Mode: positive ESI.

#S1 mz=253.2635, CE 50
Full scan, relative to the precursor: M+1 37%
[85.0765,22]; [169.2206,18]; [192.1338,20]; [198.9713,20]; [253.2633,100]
The ion is C16H33N2+. A better scan would help confirm this. Eluted at 2.6 min.

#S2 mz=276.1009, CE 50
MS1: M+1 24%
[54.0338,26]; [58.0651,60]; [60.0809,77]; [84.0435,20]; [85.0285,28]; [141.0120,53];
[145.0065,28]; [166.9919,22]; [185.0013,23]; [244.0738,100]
Best ion formula, uncertain: C10H18N3O4S+. A better scan would help confirm this. Confidence 0.72. Eluted at 2.6 min.
Peak formulas, by exact mass: 145.0065 C4H5N2O2S+ (loss of C6H13NO2) | 141.0120 C5H5N2OS+ (loss of C5H13NO3) | 85.0285 C4H5O2+ (loss of C6H13N3O2S) | 84.0435 C4H6NO+ (loss of C6H12N2O3S) | 60.0809 C3H10N+ | 58.0651 C3H8N+ | 54.0338 C3H4N+

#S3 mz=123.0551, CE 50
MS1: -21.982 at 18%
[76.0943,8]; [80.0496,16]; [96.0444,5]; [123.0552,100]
[M+H]+ of C6H6N2O; best candidate, uncertain: Nicotinamide, NC(=O)c1cccnc1. Confidence 0.51. Eluted at 2.7 min.
Peak formulas, by exact mass: 123.0552 precursor | 96.0444 C5H6NO+ (loss of HCN) | 80.0496 C5H6N+ (loss of HNCO)
Chance of each structure for C6H6N2O [M+H]+: Nicotinamide, NC(=O)c1cccnc1 0.51 | Isonicotinamide, NC(=O)c1ccncc1 0.16 | other 0.33

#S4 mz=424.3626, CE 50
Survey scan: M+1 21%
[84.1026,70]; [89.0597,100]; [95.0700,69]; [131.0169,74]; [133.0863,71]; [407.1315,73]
[M+NH4]+ of C22H46O6; a weak lead is Laureth-5, CCCCCCCCCCCCOCCOCCOCCOCCOCCO or something close to it. Eluted at 2.7 min.

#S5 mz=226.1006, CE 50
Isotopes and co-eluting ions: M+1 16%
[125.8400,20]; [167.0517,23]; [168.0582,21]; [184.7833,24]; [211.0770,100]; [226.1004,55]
C10H16N3OS+; most likely C10H15N3OS as [M+H]+. No structure assigned. A better scan would help confirm this. Confidence 0.91. Eluted at 2.7 min.
Peak formulas, by exact mass: 226.1004 precursor | 211.0770 C9H13N3OS+• | 168.0582 C7H10N3S+ (loss of C3H6O) | 167.0517 C9H11OS+ (loss of CH5N3)

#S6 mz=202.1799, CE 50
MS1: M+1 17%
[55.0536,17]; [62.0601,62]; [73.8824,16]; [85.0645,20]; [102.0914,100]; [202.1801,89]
[M+H]+ of C11H23NO2; best candidate, uncertain: 4-Hydroxy-1-(2-hydroxyethyl)-2,2,6,6-tetramethylpiperidine, CC1(C)CC(O)CC(C)(C)N1CCO. Confidence 0.66. Eluted at 2.7 min.
Peak formulas, by exact mass: 202.1801 precursor | 102.0914 C5H12NO+ (loss of C6H12O) | 85.0645 C5H9O+ (loss of C6H15NO) | 62.0601 C2H8NO+ (loss of C9H16O) | 55.0536 C4H7+ (loss of C7H17NO2)
Chance of each structure for C11H23NO2 [M+H]+: 4-Hydroxy-1-(2-hydroxyethyl)-2,2,6,6-tetramethylpiperidine, CC1(C)CC(O)CC(C)(C)N1CCO 0.66 | other 0.34

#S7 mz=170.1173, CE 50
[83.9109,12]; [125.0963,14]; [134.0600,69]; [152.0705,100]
Best ion formula, uncertain: C9H16NO2+. Some main peaks are unassigned, so the spectrum may be mixed. The spectrum may be mixed. Eluted at 2.7 min.

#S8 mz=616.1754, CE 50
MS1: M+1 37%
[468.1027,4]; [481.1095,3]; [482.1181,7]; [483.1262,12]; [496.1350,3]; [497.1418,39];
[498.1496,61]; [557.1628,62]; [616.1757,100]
Tentative formulas, best first: C35H29F3NO4S+ (score 0.25, explains 100%). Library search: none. Eluted at 2.7 min.

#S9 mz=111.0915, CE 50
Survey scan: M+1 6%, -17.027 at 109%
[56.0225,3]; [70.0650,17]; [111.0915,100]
The ion is C6H11N2+. A better scan would help confirm this. Confidence 0.97. Eluted at 2.7 min.
Peak formulas, by exact mass: 111.0915 precursor | 70.0650 C4H8N+ (loss of C2H3N)

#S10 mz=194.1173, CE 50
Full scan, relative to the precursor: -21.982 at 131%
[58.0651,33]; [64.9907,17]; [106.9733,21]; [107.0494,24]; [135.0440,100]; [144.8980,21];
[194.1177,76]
Mass differences fit C3H9N to 135.0440. Fragments with one fitting formula: 107.0494 C7H7O+, 58.0651 C3H8N+. Formula: undetermined. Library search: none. Eluted at 2.7 min.

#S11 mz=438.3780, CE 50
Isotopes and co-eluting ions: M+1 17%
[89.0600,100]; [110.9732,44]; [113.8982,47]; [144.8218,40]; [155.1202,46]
Best ion formula, uncertain: C23H52NO6+. A better scan would help confirm this. Some main peaks are unassigned, so the spectrum may be mixed. Eluted at 2.7 min.

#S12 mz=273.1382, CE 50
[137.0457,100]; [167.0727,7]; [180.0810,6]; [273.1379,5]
Best ion formula, uncertain: C19H17N2+. A better scan would help confirm this. Some main peaks are unassigned, so the spectrum may be mixed. The spectrum may be mixed. Eluted at 2.7 min.

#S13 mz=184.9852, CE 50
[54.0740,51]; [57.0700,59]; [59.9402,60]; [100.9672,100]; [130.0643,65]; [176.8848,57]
Reads as inorganic or metal-containing ion. A better scan would help confirm this. Confidence 0.78. Eluted at 2.7 min.

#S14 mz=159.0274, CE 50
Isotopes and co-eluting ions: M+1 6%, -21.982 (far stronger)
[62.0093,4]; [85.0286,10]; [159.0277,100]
Best ion formula, uncertain: C5H4N4NaO+. A better scan would help confirm this. Eluted at 2.7 min.

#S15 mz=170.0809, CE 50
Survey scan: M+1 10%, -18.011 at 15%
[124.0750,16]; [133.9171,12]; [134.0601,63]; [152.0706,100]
[M+H]+ of C8H11NO3; best candidate, uncertain: pyridoxine, Cc1ncc(CO)c(CO)c1O. Confidence 0.67. Eluted at 2.7 min.
Peak formulas, by exact mass: 152.0706 C8H10NO2+ (loss of H2O) | 134.0601 C8H8NO+ (loss of 2 H2O) | 124.0750 C7H10NO+ (loss of CH2O2)
Chance of each structure for C8H11NO3 [M+H]+: pyridoxine, Cc1ncc(CO)c(CO)c1O 0.67 | 5,6-bis(hydroxymethyl)-2-methylpyridin-3-ol, Cc1nc(CO)c(CO)cc1O 0.03 | [4,5-bis(hydroxymethyl)-3-pyridinyl]methanol, OCc1cncc(CO)c1CO 0.03 | other 0.27

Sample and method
Source: Homo sapiens (uninfected)
Mass spectrometer: Thermo Orbitrap Exploris 240
This injection: health: uninfected; time: 12 h; material: red blood cells; dose: 41 µM; chromatography: HILIC; Atlantis Premier BEH Z-HILIC (100 x 2.1mm, 1.7um)
Title: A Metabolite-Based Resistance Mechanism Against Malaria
